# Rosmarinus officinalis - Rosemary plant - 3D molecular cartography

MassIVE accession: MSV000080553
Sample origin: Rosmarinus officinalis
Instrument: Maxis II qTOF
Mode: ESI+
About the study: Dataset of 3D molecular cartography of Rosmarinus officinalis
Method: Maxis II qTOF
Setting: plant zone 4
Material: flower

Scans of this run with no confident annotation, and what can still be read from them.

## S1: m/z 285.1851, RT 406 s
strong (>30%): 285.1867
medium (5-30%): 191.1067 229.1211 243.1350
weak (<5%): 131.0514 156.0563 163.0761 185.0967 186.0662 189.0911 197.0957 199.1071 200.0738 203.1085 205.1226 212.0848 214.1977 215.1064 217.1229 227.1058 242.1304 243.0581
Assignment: Precursor loses C4H8 to 229.1211, C5H8 to 217.1229. Main product ions: 229.1211 C15H17O2+, 217.1229 C14H17O2+, 215.1064 C14H15O2+, 205.1226 C13H17O2+, 191.1067 C12H15O2+, 163.0761 C10H11O2+. The ion is C19H25O2+.

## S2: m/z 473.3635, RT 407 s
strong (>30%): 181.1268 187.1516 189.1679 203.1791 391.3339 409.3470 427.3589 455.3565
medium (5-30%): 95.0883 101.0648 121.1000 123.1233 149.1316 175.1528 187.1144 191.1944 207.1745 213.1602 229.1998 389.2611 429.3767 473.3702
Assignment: Precursor loses CH2O2 to 427.3589, CH2O2 + H2O to 409.3470. Assigned ions: 427.3589 C29H47O2+, 409.3470 C29H45O+. The ion is C30H49O4+.

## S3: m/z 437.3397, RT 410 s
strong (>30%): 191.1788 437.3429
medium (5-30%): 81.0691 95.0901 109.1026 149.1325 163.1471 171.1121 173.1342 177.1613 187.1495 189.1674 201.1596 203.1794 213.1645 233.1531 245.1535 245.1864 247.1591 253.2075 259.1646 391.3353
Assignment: Precursor loses CH2O2 to 391.3353. Fragments: 391.3353 C29H43+, 245.1535 C16H21O2+, 213.1645 C16H21+, 203.1794 C15H23+, 191.1788 C14H23+, 149.1325 C11H17+. The ion is C30H45O2+.

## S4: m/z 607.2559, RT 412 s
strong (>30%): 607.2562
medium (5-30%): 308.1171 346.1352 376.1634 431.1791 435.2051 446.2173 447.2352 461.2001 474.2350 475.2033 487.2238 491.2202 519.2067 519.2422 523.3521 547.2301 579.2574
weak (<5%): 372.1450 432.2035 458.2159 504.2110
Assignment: Precursor loses CO to 579.2574, C2H4O2 to 547.2301, C6H10O4 to 461.2001. No formula scored well. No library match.

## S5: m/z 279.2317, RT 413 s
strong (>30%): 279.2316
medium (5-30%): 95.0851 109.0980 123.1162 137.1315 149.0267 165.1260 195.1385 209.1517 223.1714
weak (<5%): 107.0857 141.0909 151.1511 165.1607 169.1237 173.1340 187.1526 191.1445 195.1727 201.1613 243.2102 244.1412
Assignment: Precursor loses 2 H2O to 243.2102. Assigned ions: 123.1162 C9H15+, 95.0851 C7H11+. Likely formula C18H30O2 ([M+H]+, ion C18H31O2+).

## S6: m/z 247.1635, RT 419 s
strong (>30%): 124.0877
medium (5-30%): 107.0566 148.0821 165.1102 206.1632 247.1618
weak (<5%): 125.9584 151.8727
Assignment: Possibly a dimer of the ion at 124.0877. No formula scored well. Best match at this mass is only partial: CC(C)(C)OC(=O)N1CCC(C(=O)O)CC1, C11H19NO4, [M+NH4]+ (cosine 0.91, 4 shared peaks).

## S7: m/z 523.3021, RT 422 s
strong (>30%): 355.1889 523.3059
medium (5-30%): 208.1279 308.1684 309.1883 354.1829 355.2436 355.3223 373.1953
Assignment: Ion formula probably C30H44NaO6+. This scan alone may not settle the call.

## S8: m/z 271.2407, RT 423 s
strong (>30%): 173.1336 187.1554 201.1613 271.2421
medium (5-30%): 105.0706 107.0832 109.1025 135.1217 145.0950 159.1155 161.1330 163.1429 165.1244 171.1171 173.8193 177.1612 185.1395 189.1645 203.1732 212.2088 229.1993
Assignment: Fragments: 189.1645 C14H21+, 173.1336 C13H17+, 161.1330 C12H17+, 159.1155 C12H15+. Ion formula probably C20H31+.
